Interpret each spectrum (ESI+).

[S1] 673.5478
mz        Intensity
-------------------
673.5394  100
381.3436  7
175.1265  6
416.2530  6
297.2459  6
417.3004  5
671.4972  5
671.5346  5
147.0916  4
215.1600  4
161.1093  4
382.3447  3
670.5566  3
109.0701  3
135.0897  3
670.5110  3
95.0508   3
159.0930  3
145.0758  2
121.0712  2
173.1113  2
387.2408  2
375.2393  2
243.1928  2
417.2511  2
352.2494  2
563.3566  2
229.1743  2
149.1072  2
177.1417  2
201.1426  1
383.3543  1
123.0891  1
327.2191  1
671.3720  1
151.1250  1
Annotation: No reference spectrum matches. No formula scored well. Fragments with one fitting formula: 149.1072 C9H13N2+, 145.0758 C9H9N2+. Retention time: 10.4 min.

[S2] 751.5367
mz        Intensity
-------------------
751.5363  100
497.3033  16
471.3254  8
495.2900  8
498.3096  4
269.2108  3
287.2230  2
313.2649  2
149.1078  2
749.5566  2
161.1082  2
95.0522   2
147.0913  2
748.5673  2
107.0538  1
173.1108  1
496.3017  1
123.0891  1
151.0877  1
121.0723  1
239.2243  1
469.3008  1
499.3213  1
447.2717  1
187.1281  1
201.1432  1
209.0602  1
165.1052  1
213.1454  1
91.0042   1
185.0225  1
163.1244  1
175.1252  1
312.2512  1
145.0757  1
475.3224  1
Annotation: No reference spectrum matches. No formula scored well. Fragments with one fitting formula: 149.1078 C9H13N2+. Retention time: 10.3 min.

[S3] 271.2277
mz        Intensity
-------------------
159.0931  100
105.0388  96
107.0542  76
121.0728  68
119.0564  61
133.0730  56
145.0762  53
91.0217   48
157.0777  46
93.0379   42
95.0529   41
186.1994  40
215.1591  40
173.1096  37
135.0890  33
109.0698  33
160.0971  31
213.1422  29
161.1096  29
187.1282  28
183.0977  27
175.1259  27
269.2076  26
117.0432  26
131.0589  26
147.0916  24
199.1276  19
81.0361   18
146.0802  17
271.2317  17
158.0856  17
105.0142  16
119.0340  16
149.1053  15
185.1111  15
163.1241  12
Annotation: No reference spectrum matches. No formula scored well. Retention time: 10.4 min.

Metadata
Sample origin: Sarcophyton trocheliophorum
MS platform: maXis
Sample: material: soft coral tissue, dried; latitude and longitude as deposited: 7.54 N, 134.47 E; method: C18 reverse phase, ESI positive, maXis; extract: dichloromethane-methanol (1:1)
Dataset: Sarcophyton coral samples from Palau
Repository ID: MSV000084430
